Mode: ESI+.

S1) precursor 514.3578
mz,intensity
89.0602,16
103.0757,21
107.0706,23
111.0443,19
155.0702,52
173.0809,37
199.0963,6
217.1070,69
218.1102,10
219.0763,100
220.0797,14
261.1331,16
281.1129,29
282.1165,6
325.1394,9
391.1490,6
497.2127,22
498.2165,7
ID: Tentative composition C24H52NO10+. This ion alone may not settle the call. Elutes at 3.9 min.
Peak formulas, by exact mass: m/z 261.1331 C12H21O6+; m/z 217.1070 C10H17O5+; m/z 199.0963 C10H15O4+; m/z 173.0809 C8H13O4+; m/z 111.0443 C6H7O2+; m/z 107.0706 C4H11O3+; m/z 103.0757 C5H11O2+; m/z 89.0602 C4H9O2+

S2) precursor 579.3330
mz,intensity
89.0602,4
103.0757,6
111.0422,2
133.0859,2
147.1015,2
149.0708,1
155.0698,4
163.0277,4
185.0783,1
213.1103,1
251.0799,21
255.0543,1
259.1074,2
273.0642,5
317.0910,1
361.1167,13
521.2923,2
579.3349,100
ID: Tentative composition C26H52NaO12+. Elutes at 4.0 min.

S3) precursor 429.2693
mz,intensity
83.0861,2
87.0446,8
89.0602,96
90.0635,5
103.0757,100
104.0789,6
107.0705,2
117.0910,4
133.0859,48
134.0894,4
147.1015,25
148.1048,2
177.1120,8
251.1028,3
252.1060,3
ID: [M+H]+ of C19H40O10, probably nonaethylene glycol monomethyl ether, COCCOCCOCCOCCOCCOCCOCCOCCOCCO. Class: Organooxygen compounds. Elutes at 3.9 min.
Peak formulas, by exact mass: m/z 177.1120 C8H17O4+; m/z 147.1015 C7H15O3+; m/z 117.0910 C6H13O2+; m/z 103.0757 C5H11O2+; m/z 89.0602 C4H9O2+; m/z 87.0446 C4H7O2+
Chance of each structure for C19H40O10 [M+H]+: nonaethylene glycol monomethyl ether, COCCOCCOCCOCCOCCOCCOCCOCCOCCO 0.76; not listed 0.24

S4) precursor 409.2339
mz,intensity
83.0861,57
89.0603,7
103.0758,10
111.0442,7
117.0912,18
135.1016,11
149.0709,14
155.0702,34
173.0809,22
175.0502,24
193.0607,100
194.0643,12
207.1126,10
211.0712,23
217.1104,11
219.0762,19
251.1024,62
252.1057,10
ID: Tentative composition C21H33N2O6+. Elutes at 3.9 min.
Peak formulas, by exact mass: m/z 251.1024 C12H15N2O4+ (loss of C9H18O2); m/z 219.0762 C11H11N2O3+ (loss of C10H22O3); m/z 217.1104 C13H15NO2+•; m/z 211.0712 C9H11N2O4+ (loss of C12H22O2); m/z 207.1126 C11H15N2O2+; m/z 193.0607 C9H9N2O3+; m/z 175.0502 C9H7N2O2+; m/z 173.0809 C8H13O4+; m/z 149.0709 C8H9N2O+; m/z 135.1016 C6H15O3+; m/z 117.0912 C6H13O2+; m/z 111.0442 C6H7O2+; m/z 103.0758 C5H11O2+; m/z 83.0861 C6H11+

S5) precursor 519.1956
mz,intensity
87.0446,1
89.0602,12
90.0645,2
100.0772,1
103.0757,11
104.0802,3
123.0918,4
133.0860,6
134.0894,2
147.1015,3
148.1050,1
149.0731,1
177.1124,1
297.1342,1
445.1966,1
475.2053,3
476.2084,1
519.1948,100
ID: Neutral losses: CO2 to 475.2053. Low-mass fragments fit 123.0918 C7H11N2+, 100.0772 C5H10NO+, 89.0602 C4H9O2+, 87.0446 C4H7O2+. Possible markers: 89.0602 (polyethylene glycol unit). Formula: undetermined. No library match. Elutes at 3.9 min.

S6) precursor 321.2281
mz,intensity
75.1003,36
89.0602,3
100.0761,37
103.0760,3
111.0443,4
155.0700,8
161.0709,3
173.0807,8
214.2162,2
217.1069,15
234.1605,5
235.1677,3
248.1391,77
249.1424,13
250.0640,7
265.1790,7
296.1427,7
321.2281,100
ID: Tentatively CCN(CC)C(=O)Nc1ccc(C)c(NC(=O)N(CC)CC)c1 or a related isomer (C17H28N4O2, [M+H]+). Elutes at 3.9 min.
Peak formulas, by exact mass: m/z 321.2281 precursor; m/z 248.1391 C13H18N3O2+ (loss of C4H11N); m/z 234.1605 C13H20N3O+ (loss of C4H9NO); m/z 111.0443 C6H7O2+; m/z 103.0760 C5H11O2+; m/z 100.0761 C5H10NO+
Chance of each structure for C17H28N4O2 [M+H]+: CCN(CC)C(=O)Nc1ccc(C)c(NC(=O)N(CC)CC)c1 0.31; CCN(CC)C(=O)Nc1cccc(NC(=O)N(CC)CC)c1C 0.04; not listed 0.65

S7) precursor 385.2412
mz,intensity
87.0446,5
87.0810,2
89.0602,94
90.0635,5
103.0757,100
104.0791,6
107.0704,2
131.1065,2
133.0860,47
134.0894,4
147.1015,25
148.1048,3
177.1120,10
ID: Tentatively COCCOCCOCCOCCOCCOCCOCCOCCO (C17H36O9, [M+H]+). Class: Organooxygen compounds. Elutes at 3.9 min.
Peak formulas, by exact mass: m/z 177.1120 C8H17O4+; m/z 147.1015 C7H15O3+; m/z 103.0757 C5H11O2+; m/z 89.0602 C4H9O2+; m/z 87.0446 C4H7O2+
Chance of each structure for C17H36O9 [M+H]+: COCCOCCOCCOCCOCCOCCOCCOCCO 0.53; not listed 0.47

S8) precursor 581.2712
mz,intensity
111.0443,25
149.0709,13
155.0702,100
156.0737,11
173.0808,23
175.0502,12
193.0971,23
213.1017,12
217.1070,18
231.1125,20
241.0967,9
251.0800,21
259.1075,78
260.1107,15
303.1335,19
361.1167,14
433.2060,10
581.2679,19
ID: Formula: undetermined. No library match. Elutes at 3.9 min.

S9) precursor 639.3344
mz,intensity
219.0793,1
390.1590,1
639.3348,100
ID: Tentatively C=CCOCCOCCOCCOCCOCCOCCOCCOCCOCCOCCOCCOCCOC (C28H56O13, [M+K]+). Class: Organooxygen compounds. This ion alone may not settle the call. Elutes at 4.0 min.
Peak formulas, by exact mass: m/z 639.3348 precursor; m/z 219.0793 C11H16KO2+

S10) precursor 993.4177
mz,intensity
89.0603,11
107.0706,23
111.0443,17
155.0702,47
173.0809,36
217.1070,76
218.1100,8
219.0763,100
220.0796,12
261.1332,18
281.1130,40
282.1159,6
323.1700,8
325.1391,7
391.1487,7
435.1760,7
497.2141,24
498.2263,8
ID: Low-mass fragments fit 107.0706 C4H11O3+, 89.0603 C4H9O2+. Formula: undetermined. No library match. Elutes at 4.0 min.

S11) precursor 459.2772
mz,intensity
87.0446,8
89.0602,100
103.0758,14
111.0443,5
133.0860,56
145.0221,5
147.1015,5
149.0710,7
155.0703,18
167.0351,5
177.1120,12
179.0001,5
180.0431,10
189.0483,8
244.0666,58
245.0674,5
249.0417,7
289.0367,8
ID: Likely decaethylene glycol, OCCOCCOCCOCCOCCOCCOCCOCCOCCOCCO or a close isomer (C20H42O11, [M+H]+). Elutes at 4.0 min.
Peak formulas, by exact mass: m/z 180.0431 C9H8O4+•; m/z 177.1120 C8H17O4+; m/z 167.0351 C8H7O4+; m/z 147.1015 C7H15O3+; m/z 111.0443 C6H7O2+; m/z 103.0758 C5H11O2+; m/z 89.0602 C4H9O2+; m/z 87.0446 C4H7O2+
Chance of each structure for C20H42O11 [M+H]+: decaethylene glycol, OCCOCCOCCOCCOCCOCCOCCOCCOCCOCCO 0.22; not listed 0.78

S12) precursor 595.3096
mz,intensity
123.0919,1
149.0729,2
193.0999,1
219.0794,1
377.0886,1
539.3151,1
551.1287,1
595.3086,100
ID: Composition C26H52KO12+; not identified further. This ion alone may not settle the call. Elutes at 3.9 min.

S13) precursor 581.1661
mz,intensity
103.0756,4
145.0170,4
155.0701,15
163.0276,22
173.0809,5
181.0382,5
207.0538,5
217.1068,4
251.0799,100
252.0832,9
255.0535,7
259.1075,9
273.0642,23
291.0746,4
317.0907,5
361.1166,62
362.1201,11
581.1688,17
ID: Tentative composition C21H34NaO17+. This spectrum alone may not be enough to confirm it. Elutes at 4.0 min.

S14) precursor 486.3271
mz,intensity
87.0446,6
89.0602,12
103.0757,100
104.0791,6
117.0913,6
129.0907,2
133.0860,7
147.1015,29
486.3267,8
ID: Tentatively C=CCOCCOCCOCCOCCOCCOCCOCCOCCOCCOC (C22H44O10, [M+NH4]+). Class: Organooxygen compounds. Elutes at 3.9 min.
Peak formulas, by exact mass: m/z 486.3267 precursor; m/z 147.1015 C7H15O3+; m/z 117.0913 C6H13O2+; m/z 103.0757 C5H11O2+; m/z 89.0602 C4H9O2+; m/z 87.0446 C4H7O2+
Chance of each structure for C22H44O10 [M+NH4]+: C=CCOCCOCCOCCOCCOCCOCCOCCOCCOCCOC 0.59; not listed 0.41

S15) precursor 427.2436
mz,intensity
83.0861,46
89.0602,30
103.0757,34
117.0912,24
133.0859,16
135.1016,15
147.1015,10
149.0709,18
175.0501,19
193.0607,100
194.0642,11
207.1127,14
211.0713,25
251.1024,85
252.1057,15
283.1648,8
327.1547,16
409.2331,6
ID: Tentative composition C21H35N2O7+. Elutes at 3.9 min.
Peak formulas, by exact mass: m/z 409.2331 C21H33N2O6+ (loss of H2O); m/z 327.1547 C15H23N2O6+ (loss of C6H12O); m/z 283.1648 C14H23N2O4+ (loss of C7H12O3); m/z 251.1024 C12H15N2O4+ (loss of C9H20O3); m/z 211.0713 C9H11N2O4+; m/z 207.1127 C11H15N2O2+; m/z 193.0607 C9H9N2O3+; m/z 175.0501 C9H7N2O2+; m/z 149.0709 C8H9N2O+; m/z 147.1015 C7H15O3+; m/z 135.1016 C6H15O3+; m/z 117.0912 C6H13O2+; m/z 103.0757 C5H11O2+; m/z 89.0602 C4H9O2+; m/z 83.0861 C6H11+

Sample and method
Source: Homo sapiens
Acquired on: Q Exactive
Study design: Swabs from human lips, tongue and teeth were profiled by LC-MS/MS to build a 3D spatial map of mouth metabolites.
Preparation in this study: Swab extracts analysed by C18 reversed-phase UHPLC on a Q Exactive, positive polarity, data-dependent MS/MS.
Material: mouth swab
Method: C18 RP-UHPLC, Q Exactive, positive mode
Study: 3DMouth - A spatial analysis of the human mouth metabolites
